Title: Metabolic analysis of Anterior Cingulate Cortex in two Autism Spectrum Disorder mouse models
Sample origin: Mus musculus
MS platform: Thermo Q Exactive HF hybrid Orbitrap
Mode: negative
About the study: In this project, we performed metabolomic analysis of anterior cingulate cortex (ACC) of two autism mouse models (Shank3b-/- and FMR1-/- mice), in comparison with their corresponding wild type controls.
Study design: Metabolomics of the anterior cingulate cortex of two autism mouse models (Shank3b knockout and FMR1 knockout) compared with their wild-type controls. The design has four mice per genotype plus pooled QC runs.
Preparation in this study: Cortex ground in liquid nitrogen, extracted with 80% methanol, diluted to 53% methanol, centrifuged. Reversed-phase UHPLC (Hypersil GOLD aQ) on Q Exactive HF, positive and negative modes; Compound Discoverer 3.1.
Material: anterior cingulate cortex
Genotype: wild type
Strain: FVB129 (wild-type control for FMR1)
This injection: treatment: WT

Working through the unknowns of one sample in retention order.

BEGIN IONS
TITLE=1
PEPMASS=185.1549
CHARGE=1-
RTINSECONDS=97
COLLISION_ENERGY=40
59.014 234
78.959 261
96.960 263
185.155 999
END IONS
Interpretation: Best ion formula, uncertain: C11H21O2-. The spectrum may be mixed.

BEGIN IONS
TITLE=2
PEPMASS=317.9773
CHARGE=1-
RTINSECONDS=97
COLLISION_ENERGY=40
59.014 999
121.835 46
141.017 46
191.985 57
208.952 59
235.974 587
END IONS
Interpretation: Likely salt cluster ion: C6H11NO8PNaK-. A better scan would help confirm this. Confidence 0.93.

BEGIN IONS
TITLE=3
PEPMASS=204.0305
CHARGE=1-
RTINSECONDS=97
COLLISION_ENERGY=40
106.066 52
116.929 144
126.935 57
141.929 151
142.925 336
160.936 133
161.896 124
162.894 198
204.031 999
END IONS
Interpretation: Reads as inorganic or metal-containing ion. Confidence 0.80.

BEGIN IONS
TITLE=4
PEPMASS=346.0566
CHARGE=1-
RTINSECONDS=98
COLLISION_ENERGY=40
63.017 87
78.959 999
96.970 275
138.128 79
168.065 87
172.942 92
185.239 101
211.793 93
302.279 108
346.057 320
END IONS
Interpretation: Likely adenosine 5'-monophosphate, Nc1ncnc2c1ncn2C1OC(COP(=O)(O)O)C(O)C1O (C10H14N5O7P, [M-H]-). Likely class: Purine nucleotides. A better scan would help confirm this. Confidence 0.80.
Annotated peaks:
- 346.057 C10H13N5O7P- (precursor)
- 96.970 H2O4P- dihydrogen phosphate
- 78.959 O3P- metaphosphate
Chance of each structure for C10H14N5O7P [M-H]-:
- adenosine 5'-monophosphate, Nc1ncnc2c1ncn2C1OC(COP(=O)(O)O)C(O)C1O: 0.80
- not listed: 0.20

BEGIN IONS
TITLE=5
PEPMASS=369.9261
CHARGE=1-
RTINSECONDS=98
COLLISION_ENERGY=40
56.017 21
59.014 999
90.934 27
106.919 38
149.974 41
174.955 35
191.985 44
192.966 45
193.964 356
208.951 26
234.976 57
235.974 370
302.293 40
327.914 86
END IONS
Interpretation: Reads as inorganic or metal-containing ion. Confidence 0.80.

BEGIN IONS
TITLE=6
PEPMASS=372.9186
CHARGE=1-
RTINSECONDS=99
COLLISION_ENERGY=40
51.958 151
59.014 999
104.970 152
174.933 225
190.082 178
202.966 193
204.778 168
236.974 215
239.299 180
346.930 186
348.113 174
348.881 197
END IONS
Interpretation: Reads as inorganic or metal-containing ion. Confidence 0.65.

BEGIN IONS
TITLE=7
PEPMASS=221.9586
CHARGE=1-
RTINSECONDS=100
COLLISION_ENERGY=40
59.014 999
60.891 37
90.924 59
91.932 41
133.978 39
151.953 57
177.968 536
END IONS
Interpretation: Neutral losses: CO2 to 177.968.

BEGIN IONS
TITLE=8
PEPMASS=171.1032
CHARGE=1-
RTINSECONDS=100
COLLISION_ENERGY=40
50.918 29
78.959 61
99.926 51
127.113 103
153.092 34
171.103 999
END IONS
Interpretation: The ion is C9H15O3-.

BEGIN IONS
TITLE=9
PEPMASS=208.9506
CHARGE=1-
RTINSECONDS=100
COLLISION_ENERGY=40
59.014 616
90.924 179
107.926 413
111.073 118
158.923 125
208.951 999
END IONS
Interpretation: Reads as inorganic or metal-containing ion. A better scan would help confirm this. Confidence 0.78.

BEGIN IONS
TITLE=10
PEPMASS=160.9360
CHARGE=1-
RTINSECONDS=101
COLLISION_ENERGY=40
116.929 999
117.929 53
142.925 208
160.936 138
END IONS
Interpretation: Reads as inorganic or metal-containing ion. Confidence 0.80.

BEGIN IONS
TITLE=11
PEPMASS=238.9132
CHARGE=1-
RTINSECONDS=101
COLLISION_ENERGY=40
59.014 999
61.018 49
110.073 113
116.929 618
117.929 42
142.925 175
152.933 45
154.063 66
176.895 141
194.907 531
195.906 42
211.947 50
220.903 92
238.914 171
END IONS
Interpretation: Reads as inorganic or metal-containing ion. Confidence 0.80. The spectrum may be mixed.

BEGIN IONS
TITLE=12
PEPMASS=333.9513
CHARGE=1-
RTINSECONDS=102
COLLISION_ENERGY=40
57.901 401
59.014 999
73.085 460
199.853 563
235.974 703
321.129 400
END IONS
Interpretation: Likely salt cluster ion: C6H11NO8PK2-. A better scan would help confirm this. Confidence 0.94.

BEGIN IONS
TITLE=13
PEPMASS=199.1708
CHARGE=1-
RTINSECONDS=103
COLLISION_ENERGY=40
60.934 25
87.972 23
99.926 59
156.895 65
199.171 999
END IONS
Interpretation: The ion is C12H23O2-.

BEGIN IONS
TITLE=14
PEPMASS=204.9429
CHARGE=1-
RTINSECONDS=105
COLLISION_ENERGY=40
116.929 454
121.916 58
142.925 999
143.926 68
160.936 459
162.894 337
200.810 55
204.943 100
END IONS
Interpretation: Reads as inorganic or metal-containing ion. Confidence 0.80.

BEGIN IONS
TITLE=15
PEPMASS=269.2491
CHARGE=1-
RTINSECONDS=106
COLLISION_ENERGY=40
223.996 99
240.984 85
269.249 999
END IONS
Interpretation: Best ion formula, uncertain: C17H33O2-. A better scan would help confirm this.

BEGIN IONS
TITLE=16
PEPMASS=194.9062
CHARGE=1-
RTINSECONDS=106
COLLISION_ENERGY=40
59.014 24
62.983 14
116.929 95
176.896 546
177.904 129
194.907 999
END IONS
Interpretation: Reads as inorganic or metal-containing ion. Confidence 0.80.

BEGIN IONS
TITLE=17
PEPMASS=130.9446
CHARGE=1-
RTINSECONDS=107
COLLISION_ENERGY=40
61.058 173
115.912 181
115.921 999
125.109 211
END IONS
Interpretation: Reads as inorganic or metal-containing ion. Confidence 0.65.

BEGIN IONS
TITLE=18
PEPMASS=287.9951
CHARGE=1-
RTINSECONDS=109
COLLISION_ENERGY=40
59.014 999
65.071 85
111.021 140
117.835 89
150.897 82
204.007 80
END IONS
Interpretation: Candidate ion formulas, none certain: C8H8N3O5P2- (score 0.55, explains 65%). The first would be C8H9N3O5P2 as [M-H]-. If C8H8N3O5P2-: assigned ions: 111.021 C4H3N2O2-, 59.014 C2H3O2-.

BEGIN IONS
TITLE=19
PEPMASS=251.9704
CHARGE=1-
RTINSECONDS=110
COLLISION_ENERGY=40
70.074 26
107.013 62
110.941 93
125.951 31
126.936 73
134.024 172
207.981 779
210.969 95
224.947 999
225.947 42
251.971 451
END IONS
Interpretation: Reads as inorganic or metal-containing ion. Confidence 0.80.

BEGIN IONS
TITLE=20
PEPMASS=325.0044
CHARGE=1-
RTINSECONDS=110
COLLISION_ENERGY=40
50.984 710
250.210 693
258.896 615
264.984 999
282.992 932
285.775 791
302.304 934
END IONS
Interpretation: Reads as inorganic or metal-containing ion. A better scan would help confirm this. Confidence 0.78.

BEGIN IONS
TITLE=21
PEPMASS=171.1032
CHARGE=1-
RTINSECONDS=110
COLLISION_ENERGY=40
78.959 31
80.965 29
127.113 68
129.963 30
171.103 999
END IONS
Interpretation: The ion is C9H15O3-.

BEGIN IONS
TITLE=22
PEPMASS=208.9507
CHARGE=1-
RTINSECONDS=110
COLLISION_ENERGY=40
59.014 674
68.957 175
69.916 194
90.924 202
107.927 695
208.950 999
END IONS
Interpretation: Reads as inorganic or metal-containing ion. Confidence 0.65.

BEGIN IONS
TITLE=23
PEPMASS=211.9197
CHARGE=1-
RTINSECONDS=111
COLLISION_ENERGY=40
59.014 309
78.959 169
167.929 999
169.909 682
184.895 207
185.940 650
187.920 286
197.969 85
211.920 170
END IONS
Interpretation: Reads as inorganic or metal-containing ion. Confidence 0.80.

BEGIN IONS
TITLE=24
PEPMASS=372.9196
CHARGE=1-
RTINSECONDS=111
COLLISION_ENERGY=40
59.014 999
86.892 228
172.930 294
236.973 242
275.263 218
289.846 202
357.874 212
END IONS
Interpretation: Reads as inorganic or metal-containing ion. Confidence 0.65.

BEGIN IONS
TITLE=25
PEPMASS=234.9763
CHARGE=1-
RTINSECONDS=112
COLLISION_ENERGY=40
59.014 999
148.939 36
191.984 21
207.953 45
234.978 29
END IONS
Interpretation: Candidate ion formulas, none certain: C6H4ClN2O6- (score 0.10, explains 80%).

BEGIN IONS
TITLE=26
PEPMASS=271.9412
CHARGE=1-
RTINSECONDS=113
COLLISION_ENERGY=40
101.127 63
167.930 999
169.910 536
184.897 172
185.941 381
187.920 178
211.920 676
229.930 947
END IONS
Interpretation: Reads as inorganic or metal-containing ion. Confidence 0.80.

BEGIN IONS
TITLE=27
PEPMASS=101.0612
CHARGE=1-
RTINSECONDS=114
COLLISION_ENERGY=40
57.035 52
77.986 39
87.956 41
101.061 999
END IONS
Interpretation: C5H9O2-; most likely C5H10O2 as [M-H]-. No structure assigned. The spectrum may be mixed.

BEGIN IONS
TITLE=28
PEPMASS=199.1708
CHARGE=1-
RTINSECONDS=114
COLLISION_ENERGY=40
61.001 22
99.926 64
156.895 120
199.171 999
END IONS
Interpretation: Best ion formula, uncertain: C12H23O2-.

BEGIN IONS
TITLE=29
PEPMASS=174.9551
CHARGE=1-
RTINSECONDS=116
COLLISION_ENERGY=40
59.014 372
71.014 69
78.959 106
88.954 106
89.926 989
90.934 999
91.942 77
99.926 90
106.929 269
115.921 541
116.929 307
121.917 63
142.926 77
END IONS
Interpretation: Reads as inorganic or metal-containing ion. Confidence 0.80.
